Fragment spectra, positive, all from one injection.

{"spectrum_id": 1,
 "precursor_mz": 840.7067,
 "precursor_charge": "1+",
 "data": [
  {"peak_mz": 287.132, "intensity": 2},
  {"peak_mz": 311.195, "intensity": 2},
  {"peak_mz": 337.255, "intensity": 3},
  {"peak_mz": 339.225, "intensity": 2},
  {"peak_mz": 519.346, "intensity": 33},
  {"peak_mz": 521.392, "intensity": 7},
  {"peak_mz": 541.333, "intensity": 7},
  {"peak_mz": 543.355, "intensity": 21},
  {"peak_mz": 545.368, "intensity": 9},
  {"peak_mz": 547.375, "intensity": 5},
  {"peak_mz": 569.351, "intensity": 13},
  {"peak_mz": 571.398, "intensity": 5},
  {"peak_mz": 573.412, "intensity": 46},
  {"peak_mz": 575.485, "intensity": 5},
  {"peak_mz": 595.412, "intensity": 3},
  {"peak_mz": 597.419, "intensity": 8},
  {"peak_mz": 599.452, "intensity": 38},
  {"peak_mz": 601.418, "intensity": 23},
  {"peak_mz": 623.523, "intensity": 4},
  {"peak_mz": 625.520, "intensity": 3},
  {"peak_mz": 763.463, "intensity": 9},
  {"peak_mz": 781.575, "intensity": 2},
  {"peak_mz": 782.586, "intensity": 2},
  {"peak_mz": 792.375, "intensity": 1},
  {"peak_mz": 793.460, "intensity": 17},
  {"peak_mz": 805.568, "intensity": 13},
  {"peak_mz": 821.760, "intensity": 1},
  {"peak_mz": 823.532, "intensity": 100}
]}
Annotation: Ion formula probably C53H94NO6+. Much of the strong signal is not assigned to this ion. Elutes at 26.0 min.

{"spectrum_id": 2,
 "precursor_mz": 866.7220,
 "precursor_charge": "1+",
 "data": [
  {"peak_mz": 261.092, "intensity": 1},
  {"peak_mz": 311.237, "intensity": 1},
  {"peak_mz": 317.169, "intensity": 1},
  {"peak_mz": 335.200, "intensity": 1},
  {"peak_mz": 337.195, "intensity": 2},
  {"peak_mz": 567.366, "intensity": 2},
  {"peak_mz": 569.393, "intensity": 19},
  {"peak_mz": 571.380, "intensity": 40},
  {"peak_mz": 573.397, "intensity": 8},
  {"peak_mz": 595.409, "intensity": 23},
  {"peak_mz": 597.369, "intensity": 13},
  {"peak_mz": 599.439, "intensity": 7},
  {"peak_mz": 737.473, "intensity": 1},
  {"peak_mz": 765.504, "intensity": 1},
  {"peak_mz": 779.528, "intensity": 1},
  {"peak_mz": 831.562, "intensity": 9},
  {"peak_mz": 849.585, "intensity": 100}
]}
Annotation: Ion formula probably C55H96NO6+. Much of the strong signal is not assigned to this ion. Elutes at 25.8 min.

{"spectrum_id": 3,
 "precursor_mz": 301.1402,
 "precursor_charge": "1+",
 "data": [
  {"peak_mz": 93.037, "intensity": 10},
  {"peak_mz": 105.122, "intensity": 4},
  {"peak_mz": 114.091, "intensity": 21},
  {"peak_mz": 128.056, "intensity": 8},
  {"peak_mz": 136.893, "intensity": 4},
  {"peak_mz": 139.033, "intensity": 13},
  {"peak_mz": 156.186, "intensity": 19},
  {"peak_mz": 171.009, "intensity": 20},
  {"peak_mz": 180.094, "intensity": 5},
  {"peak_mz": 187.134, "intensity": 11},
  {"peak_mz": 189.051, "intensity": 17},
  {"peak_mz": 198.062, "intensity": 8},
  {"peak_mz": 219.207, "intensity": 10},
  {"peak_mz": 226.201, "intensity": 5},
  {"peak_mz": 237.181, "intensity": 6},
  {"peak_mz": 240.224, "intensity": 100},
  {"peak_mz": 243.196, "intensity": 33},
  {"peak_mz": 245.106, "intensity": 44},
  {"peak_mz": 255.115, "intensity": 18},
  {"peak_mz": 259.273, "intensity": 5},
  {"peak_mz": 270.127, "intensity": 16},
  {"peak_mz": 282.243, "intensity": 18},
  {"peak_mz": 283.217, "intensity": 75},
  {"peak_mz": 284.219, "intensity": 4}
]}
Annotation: Ion formula probably C16H22NaO4+. This scan alone may not settle the call. Elutes at 25.9 min.

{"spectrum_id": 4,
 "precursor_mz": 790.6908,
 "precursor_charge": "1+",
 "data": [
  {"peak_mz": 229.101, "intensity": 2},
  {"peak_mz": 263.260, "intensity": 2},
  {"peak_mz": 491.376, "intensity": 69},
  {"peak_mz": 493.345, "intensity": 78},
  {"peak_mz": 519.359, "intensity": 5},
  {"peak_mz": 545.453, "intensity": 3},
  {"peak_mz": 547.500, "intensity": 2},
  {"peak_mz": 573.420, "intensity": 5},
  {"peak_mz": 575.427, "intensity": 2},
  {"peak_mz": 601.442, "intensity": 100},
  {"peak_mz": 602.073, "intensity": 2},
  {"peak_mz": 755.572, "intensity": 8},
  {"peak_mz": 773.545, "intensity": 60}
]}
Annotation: Composition C49H92NO6+; not identified further. This scan alone may not settle the call. Much of the strong signal is not assigned to this ion. Elutes at 26.0 min.

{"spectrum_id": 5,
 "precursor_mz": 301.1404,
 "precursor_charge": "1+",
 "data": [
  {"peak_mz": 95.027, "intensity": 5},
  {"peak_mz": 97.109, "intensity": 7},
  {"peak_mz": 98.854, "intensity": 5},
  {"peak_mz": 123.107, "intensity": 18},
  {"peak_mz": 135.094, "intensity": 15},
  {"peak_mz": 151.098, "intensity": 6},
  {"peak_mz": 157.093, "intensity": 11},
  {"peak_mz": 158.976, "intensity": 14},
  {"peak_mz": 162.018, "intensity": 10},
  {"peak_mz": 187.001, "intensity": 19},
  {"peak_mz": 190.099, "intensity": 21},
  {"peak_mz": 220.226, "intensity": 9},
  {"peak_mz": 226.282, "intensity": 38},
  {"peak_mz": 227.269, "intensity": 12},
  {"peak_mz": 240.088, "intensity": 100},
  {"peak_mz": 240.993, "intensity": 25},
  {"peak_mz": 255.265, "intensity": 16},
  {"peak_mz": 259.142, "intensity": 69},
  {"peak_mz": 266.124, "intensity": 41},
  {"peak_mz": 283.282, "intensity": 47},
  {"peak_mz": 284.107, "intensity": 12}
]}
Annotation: Ion formula probably C16H22NaO4+. This scan alone may not settle the call. Elutes at 25.7 min.

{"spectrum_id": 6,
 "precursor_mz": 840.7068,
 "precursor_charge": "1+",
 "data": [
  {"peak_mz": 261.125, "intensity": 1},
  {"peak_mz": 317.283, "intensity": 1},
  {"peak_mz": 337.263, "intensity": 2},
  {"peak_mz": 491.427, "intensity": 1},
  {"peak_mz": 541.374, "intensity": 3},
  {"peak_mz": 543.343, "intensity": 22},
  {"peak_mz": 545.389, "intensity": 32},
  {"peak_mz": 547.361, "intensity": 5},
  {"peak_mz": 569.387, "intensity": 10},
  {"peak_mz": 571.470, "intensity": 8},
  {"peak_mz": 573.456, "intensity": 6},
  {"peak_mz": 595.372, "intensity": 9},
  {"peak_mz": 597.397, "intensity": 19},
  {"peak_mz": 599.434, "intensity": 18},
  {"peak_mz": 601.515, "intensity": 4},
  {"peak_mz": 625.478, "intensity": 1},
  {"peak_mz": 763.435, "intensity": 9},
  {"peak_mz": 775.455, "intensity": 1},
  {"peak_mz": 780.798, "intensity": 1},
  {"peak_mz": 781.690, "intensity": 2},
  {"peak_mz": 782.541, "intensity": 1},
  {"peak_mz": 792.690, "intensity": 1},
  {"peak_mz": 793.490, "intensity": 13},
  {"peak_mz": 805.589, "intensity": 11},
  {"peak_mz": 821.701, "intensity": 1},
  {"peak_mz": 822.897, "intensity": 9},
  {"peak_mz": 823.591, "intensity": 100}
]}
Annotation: Composition C53H94NO6+; not identified further. This scan alone may not settle the call. Much of the strong signal is not assigned to this ion. Elutes at 25.7 min.

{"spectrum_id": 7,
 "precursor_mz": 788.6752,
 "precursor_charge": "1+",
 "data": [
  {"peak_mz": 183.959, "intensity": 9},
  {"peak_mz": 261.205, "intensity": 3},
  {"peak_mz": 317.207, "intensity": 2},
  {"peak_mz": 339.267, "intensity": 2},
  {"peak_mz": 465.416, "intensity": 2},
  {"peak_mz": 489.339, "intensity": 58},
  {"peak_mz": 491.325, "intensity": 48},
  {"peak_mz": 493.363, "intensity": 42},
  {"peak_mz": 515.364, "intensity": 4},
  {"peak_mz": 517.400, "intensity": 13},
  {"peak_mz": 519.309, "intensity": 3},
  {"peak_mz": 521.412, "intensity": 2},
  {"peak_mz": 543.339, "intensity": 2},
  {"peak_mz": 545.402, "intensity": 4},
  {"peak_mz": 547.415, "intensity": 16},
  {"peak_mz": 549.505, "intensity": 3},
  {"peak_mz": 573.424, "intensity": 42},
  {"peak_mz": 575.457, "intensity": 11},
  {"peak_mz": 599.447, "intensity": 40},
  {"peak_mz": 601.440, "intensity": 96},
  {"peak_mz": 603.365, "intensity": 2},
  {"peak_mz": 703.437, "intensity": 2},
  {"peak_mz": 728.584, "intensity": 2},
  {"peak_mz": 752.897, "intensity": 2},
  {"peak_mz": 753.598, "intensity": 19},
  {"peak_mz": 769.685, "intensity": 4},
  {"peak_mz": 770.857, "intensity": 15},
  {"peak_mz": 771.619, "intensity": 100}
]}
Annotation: Ion formula probably C49H90NO6+. Much of the strong signal is not assigned to this ion. Elutes at 25.7 min.

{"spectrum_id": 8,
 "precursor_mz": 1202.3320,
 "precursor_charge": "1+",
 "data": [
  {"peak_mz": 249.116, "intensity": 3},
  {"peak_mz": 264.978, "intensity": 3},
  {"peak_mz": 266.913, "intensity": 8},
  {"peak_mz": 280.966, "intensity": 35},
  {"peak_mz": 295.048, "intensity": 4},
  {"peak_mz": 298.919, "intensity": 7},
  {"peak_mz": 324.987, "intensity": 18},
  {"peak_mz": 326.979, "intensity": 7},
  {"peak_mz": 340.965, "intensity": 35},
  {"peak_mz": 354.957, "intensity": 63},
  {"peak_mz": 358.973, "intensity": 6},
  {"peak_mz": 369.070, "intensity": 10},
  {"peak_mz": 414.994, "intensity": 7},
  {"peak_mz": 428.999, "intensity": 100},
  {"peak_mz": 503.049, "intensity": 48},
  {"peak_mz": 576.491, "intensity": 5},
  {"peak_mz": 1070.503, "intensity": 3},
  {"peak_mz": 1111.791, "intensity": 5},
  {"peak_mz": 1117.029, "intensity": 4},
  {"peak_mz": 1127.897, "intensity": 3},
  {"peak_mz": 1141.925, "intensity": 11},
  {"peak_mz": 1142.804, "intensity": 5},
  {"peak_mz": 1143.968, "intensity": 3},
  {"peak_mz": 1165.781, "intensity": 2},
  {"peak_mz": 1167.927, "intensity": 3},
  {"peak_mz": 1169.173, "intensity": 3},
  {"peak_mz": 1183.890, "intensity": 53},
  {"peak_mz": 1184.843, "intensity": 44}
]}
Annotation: Reads as siloxane background ion. This scan alone may not settle the call. Confidence 0.93. Elutes at 25.8 min.

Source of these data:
Organism: Homo sapiens
MS platform: LTQ Velos ETD
Clinical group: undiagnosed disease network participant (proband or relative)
Material: blood plasma
Method: LC-MS/MS lipidomics positive mode
Data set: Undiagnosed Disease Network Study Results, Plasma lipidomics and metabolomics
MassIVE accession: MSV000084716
